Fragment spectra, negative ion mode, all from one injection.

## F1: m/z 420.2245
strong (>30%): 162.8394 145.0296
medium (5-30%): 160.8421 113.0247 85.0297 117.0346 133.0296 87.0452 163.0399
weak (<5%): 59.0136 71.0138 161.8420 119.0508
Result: By mass alone: 113.0247 C5H5O3-, 87.0452 C4H7O2-, 85.0297 C4H5O2-. Formula: undetermined. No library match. CE 27.5.

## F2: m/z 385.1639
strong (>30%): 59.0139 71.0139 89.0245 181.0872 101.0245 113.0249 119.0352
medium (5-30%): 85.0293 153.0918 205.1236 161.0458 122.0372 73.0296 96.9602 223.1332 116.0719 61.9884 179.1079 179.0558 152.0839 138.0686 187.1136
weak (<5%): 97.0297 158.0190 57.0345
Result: By mass alone: 161.0458 C6H9O5-, 119.0352 C4H7O4-, 116.0719 C5H10NO2-, 113.0249 C5H5O3-, 101.0245 C4H5O3-, 89.0245 C3H5O3-, 85.0293 C4H5O2-, 73.0296 C3H5O2-, 71.0139 C3H3O2-, 59.0139 C2H3O2-. Formula: undetermined. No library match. CE 27.5.

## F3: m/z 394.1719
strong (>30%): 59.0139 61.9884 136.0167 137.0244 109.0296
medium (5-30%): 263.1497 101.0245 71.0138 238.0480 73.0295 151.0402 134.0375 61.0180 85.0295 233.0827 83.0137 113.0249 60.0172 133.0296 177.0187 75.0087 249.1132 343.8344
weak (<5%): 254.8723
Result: By mass alone: 137.0244 C7H5O3-, 113.0249 C5H5O3-, 109.0296 C6H5O2-, 101.0245 C4H5O3-, 85.0295 C4H5O2-, 83.0137 C4H3O2-, 75.0087 C2H3O3-, 73.0295 C3H5O2-, 71.0138 C3H3O2-, 59.0139 C2H3O2-. Formula: undetermined. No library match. CE 27.5.

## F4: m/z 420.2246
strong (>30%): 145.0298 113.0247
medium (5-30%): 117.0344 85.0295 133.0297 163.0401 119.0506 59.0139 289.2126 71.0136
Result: By mass alone: 113.0247 C5H5O3-, 85.0295 C4H5O2-, 71.0136 C3H3O2-, 59.0139 C2H3O2-. Formula: undetermined. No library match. CE 27.5.

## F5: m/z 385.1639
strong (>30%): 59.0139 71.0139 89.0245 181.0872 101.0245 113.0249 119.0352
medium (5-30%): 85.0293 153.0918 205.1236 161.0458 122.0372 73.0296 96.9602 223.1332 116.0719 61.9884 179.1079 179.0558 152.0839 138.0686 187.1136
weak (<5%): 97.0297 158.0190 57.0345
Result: By mass alone: 161.0458 C6H9O5-, 119.0352 C4H7O4-, 116.0719 C5H10NO2-, 113.0249 C5H5O3-, 101.0245 C4H5O3-, 89.0245 C3H5O3-, 85.0293 C4H5O2-, 73.0296 C3H5O2-, 71.0139 C3H3O2-, 59.0139 C2H3O2-. Formula: undetermined. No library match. CE 27.5.

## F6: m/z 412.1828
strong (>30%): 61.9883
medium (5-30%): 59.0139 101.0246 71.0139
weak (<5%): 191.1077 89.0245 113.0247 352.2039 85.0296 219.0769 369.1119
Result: Tentative formulas, best first: C16H30NO11- (72% of fragment height). Under C16H30NO11-: assigned ions: 191.1077 C12H15O2-, 101.0246 C4H5O3-, 71.0139 C3H3O2-, 59.0139 C2H3O2-. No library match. CE 27.5.

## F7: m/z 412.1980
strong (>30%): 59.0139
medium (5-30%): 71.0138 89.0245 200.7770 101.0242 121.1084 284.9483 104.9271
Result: Best ion formula, uncertain: C20H30NO8-. CE 27.5.
Assigned peaks: 59.0139 C2H3O2- | 71.0138 C3H3O2- | 89.0245 C3H5O3- | 101.0242 C4H5O3-

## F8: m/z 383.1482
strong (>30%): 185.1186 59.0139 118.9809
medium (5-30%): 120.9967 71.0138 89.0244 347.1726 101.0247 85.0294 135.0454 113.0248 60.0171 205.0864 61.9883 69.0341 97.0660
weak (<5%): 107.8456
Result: Best ion formula, uncertain: C16H28ClO8-. CE 27.5.
Structure candidates for C16H28O8 [M+Cl]-, most likely first: Nepetariaside, CC(COC1OC(CO)C(O)C(O)C1O)C1CCC(C)C1C(=O)O (17%) | not listed (83%)
Assigned peaks: 59.0139 C2H3O2- | 69.0341 C4H5O- | 71.0138 C3H3O2- | 85.0294 C4H5O2- | 89.0244 C3H5O3- | 97.0660 C6H9O- | 101.0247 C4H5O3- | 113.0248 C5H5O3- | 135.0454 C8H7O2- | 185.1186 C10H17O3- | 347.1726 C16H27O8- (HCl lost)

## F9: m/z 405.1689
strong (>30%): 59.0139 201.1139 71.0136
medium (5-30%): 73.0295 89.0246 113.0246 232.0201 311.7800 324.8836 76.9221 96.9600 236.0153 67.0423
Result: By mass alone: 113.0246 C5H5O3-, 89.0246 C3H5O3-, 73.0295 C3H5O2-, 71.0136 C3H3O2-, 59.0139 C2H3O2-. Formula: undetermined. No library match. CE 27.5.

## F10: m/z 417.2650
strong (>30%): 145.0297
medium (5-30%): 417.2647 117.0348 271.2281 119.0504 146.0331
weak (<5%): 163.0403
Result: Likely O=C(O)CCCCCCCCCCCCCCCOC(=O)C=Cc1ccc(O)cc1 or a close isomer (C25H38O5, [M-H]-). Class: Cinnamic acids and derivatives. CE 27.5.
Structure candidates for C25H38O5 [M-H]-, most likely first: O=C(O)CCCCCCCCCCCCCCCOC(=O)C=Cc1ccc(O)cc1 (75%) | not listed (25%)
Assigned peaks: 117.0348 C8H5O- | 119.0504 C8H7O- | 145.0297 C9H5O2- | 163.0403 C9H7O3- | 271.2281 C16H31O3- | 417.2647 C25H37O5- (precursor)

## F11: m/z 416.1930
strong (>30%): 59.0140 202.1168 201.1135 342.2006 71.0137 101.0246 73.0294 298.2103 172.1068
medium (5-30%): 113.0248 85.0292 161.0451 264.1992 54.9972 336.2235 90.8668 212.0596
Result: Best ion formula, uncertain: C19H30NO9-. CE 27.5.
Assigned peaks: 59.0140 C2H3O2- | 71.0137 C3H3O2- | 73.0294 C3H5O2- | 85.0292 C4H5O2- | 101.0246 C4H5O3- | 113.0248 C5H5O3- | 161.0451 C6H9O5- | 201.1135 C10H17O4-

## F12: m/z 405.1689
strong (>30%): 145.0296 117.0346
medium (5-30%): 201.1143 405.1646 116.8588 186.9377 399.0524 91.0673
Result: Tentative formulas, best first: C18H30O8P- (62% of fragment height). The first would be C18H31O8P as [M-H]-. Under C18H30O8P-: main product ions: 201.1143 C10H17O4-, 145.0296 C9H5O2-, 117.0346 C8H5O-. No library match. CE 27.5.

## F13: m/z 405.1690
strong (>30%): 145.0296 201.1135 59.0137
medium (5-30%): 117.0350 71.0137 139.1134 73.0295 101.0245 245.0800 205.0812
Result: By mass alone: 139.1134 C9H15O-, 101.0245 C4H5O3-, 73.0295 C3H5O2-, 71.0137 C3H3O2-, 59.0137 C2H3O2-. Formula: undetermined. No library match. CE 27.5.

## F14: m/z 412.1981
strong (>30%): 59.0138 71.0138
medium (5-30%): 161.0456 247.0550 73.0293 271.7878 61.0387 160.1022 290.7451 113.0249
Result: Best ion formula, uncertain: C20H30NO8-. CE 27.5.
Assigned peaks: 59.0138 C2H3O2- | 71.0138 C3H3O2- | 73.0293 C3H5O2- | 113.0249 C5H5O3- | 161.0456 C6H9O5-

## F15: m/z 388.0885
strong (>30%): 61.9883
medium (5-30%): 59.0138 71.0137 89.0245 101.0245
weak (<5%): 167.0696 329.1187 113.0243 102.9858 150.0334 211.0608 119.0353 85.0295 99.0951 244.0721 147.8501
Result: Best ion formula, uncertain: C15H18NO11-. CE 27.5.
Assigned peaks: 59.0138 C2H3O2- | 71.0137 C3H3O2- | 89.0245 C3H5O3- | 101.0245 C4H5O3-

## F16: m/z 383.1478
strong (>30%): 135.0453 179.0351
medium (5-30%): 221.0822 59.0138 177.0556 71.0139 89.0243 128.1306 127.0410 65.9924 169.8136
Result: Tentative formulas, best first: C15H28O9P- (84% of fragment height). Under C15H28O9P-: main product ions: 221.0822 C12H13O4-, 179.0351 C9H7O4-, 177.0556 C10H9O3-, 135.0453 C8H7O2-, 127.0410 C6H7O3-, 89.0243 C3H5O3-, 71.0139 C3H3O2-, 59.0138 C2H3O2-. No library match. CE 27.5.

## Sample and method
Study organism: Lygodium japonicum
Instrument: Q Exactive
Data set: Reference metabolome of Lygodium japonicum, several tissues, redundant spectra removed
